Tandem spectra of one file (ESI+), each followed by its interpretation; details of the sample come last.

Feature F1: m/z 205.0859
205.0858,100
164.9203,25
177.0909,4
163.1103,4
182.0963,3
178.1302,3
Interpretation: Mass differences fit CO to 177.0909. Ion formula probably C12H13O3+. A better scan would help confirm this. RT = 0.7 min

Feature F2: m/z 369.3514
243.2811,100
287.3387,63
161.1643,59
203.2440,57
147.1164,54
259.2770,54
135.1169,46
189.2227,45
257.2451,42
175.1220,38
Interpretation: Ion formula probably C27H45+. A better scan would help confirm this. Some main peaks are unassigned, so the spectrum may be mixed. RT = 0.9 min

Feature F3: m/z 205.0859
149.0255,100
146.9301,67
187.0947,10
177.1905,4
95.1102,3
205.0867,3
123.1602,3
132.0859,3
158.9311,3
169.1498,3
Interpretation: Ion formula probably C12H13O3+. A better scan would help confirm this. Some main peaks are unassigned, so the spectrum may be mixed. RT = 0.7 min

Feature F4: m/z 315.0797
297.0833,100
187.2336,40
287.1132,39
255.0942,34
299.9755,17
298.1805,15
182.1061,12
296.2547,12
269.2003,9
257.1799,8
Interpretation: Ion formula C10H16N2NaO8+; adduct and structure open. This ion alone may not settle the call. Some main peaks are unassigned, so the spectrum may be mixed. RT = 2.2 min

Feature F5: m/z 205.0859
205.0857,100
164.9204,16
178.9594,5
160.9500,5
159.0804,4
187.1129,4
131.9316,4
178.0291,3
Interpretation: Mass differences fit CH2O2 to 159.0804. Ion formula probably C12H13O3+. A better scan would help confirm this. RT = 2.0 min

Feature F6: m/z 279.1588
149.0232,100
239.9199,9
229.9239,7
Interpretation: Ion C16H23O4+, likely [M+H]+ of C16H22O4; structure open. RT = 0.2 min.
Ranked candidates for C16H22O4 [M+H]+: 30% Dibutyl phthalate, CCCCOC(=O)c1ccccc1C(=O)OCCCC | 8% Diisobutyl phthalate, CC(C)COC(=O)c1ccccc1C(=O)OCC(C)C | 5% MEHP, CCCCC(CC)COC(=O)c1ccccc1C(=O)O | 5% Octyl hydrogen phthalate, CCCCCCCCOC(=O)c1ccccc1C(=O)O | 52% not listed

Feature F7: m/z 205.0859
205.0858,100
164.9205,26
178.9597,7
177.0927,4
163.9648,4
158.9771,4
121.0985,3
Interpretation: Ion formula probably C12H13O3+. A better scan would help confirm this. RT = 1.1 min

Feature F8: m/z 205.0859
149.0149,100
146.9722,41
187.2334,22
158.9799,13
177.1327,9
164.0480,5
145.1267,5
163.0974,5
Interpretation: Ion formula probably C12H13O3+. A better scan would help confirm this. Some main peaks are unassigned, so the spectrum may be mixed. RT = 1.6 min

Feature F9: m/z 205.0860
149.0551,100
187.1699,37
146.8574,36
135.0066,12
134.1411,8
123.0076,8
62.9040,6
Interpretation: Ion formula probably C12H13O3+. A better scan would help confirm this. Some main peaks are unassigned, so the spectrum may be mixed. RT = 0.5 min

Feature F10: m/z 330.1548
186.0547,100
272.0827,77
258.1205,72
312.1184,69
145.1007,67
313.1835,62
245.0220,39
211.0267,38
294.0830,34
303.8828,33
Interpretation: Ion formula probably C16H20N5O3+. A better scan would help confirm this. Some main peaks are unassigned, so the spectrum may be mixed. RT = 0.6 min

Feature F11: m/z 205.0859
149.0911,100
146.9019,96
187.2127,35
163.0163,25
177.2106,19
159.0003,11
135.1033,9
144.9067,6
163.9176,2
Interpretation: Ion formula probably C12H13O3+. A better scan would help confirm this. Some main peaks are unassigned, so the spectrum may be mixed. RT = 0.9 min

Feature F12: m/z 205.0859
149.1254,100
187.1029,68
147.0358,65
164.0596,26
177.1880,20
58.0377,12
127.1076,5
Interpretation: Ion formula probably C12H13O3+. A better scan would help confirm this. Some main peaks are unassigned, so the spectrum may be mixed. RT = 1.2 min

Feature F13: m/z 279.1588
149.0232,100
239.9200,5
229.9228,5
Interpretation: Ion C16H23O4+, likely [M+H]+ of C16H22O4; structure open. Likely class: Benzene and substituted derivatives. RT = 1.1 min.
Ranked candidates for C16H22O4 [M+H]+: 30% Dibutyl phthalate, CCCCOC(=O)c1ccccc1C(=O)OCCCC | 8% Diisobutyl phthalate, CC(C)COC(=O)c1ccccc1C(=O)OCC(C)C | 5% MEHP, CCCCC(CC)COC(=O)c1ccccc1C(=O)O | 5% Octyl hydrogen phthalate, CCCCCCCCOC(=O)c1ccccc1C(=O)O | 52% not listed

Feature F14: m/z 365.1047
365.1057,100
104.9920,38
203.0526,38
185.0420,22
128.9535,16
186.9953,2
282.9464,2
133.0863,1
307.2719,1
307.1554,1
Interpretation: Mass differences fit C6H10O5 to 203.0526, C6H12O6 to 185.0420. Ion formula probably C12H22NaO11+. RT = 2.5 min

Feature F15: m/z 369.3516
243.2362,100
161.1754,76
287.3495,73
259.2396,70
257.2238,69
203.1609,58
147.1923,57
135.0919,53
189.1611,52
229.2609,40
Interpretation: Ion formula probably C27H45+. A better scan would help confirm this. Some main peaks are unassigned, so the spectrum may be mixed. RT = 1.9 min

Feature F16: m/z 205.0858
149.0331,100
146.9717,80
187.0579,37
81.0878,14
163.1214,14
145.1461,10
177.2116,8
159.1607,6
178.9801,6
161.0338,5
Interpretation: Ion formula probably C12H13O3+. A better scan would help confirm this. Some main peaks are unassigned, so the spectrum may be mixed. RT = 0.3 min

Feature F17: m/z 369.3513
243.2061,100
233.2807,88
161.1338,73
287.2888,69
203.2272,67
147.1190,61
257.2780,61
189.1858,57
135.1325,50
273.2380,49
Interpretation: Ion formula C27H45+; adduct and structure open. A better scan would help confirm this. Some main peaks are unassigned, so the spectrum may be mixed. RT = 1.5 min

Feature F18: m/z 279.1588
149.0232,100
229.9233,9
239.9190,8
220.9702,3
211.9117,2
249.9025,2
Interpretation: Ranked ion formulas (unconfirmed): C16H23O4+ (36% of fragment height). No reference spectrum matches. RT = 0.7 min

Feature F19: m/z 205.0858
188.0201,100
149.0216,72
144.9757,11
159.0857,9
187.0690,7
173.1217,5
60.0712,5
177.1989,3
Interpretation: Ion formula probably C12H13O3+. A better scan would help confirm this. Some main peaks are unassigned, so the spectrum may be mixed. RT = 2.4 min

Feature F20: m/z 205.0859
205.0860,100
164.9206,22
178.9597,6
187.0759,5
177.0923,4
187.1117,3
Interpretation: Reads as inorganic or metal-containing ion. RT = 0.9 min

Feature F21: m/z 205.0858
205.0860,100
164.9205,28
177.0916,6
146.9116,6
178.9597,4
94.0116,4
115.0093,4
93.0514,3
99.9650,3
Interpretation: Mass differences fit CO to 177.0916. Ion formula probably C12H13O3+. RT = 0.3 min

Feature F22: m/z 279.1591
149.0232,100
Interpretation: Ion formula probably C16H23O4+. RT = 2.2 min.
Ranked candidates for C16H22O4 [M+H]+: 27% Dibutyl phthalate, CCCCOC(=O)c1ccccc1C(=O)OCCCC | 73% not listed

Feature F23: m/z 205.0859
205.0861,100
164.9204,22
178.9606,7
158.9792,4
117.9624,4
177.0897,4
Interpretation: Ion formula probably C12H13O3+. A better scan would help confirm this. RT = 1.5 min

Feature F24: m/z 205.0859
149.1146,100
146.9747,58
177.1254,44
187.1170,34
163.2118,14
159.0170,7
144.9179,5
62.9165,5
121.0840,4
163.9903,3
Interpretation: Ion formula probably C12H13O3+. A better scan would help confirm this. Some main peaks are unassigned, so the spectrum may be mixed. RT = 1.4 min

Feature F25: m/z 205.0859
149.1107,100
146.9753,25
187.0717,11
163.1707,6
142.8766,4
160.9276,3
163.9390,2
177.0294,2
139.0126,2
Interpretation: Ion formula probably C12H13O3+. A better scan would help confirm this. Some main peaks are unassigned, so the spectrum may be mixed. RT = 2.0 min

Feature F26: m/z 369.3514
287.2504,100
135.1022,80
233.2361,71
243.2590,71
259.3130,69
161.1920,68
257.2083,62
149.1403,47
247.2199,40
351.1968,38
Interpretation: Ion formula C27H45+; adduct and structure open. A better scan would help confirm this. Some main peaks are unassigned, so the spectrum may be mixed. RT = 1.1 min

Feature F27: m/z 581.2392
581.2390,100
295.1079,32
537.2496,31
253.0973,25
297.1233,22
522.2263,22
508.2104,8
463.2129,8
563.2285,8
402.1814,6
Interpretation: Mass differences fit H2O to 563.2285, CO2 to 537.2496. Ion C33H33N4O6+, likely [M+H]+ of C33H32N4O6; structure open. Likely class: Tetrapyrroles and derivatives. RT = 2.4 min

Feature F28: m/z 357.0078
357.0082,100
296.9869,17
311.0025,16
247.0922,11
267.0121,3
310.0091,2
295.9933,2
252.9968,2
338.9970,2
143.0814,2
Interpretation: Mass differences fit H2O to 338.9970, CH2O2 to 311.0025, C2H4O2 to 296.9869. Low-mass fragments fit 143.0814 C6H11N2O2+. No confident formula. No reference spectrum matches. RT = 2.2 min

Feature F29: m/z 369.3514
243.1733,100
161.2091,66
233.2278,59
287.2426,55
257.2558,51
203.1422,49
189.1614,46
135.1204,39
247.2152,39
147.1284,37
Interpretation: Ion formula C27H45+; adduct and structure open. A better scan would help confirm this. Some main peaks are unassigned, so the spectrum may be mixed. RT = 1.7 min

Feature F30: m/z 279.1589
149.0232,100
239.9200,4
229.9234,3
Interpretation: Ion C16H23O4+, likely [M+H]+ of C16H22O4; structure open. Likely class: Benzene and substituted derivatives. RT = 1.3 min.
Ranked candidates for C16H22O4 [M+H]+: 30% Dibutyl phthalate, CCCCOC(=O)c1ccccc1C(=O)OCCCC | 8% Diisobutyl phthalate, CC(C)COC(=O)c1ccccc1C(=O)OCC(C)C | 5% MEHP, CCCCC(CC)COC(=O)c1ccccc1C(=O)O | 5% Octyl hydrogen phthalate, CCCCCCCCOC(=O)c1ccccc1C(=O)O | 52% not listed

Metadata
Source: Homo sapiens
Method: LC-MS positive mode, Orbitrap Velos, CSH column
Extract: modified Folch chloroform/methanol
Material: plasma
Dataset: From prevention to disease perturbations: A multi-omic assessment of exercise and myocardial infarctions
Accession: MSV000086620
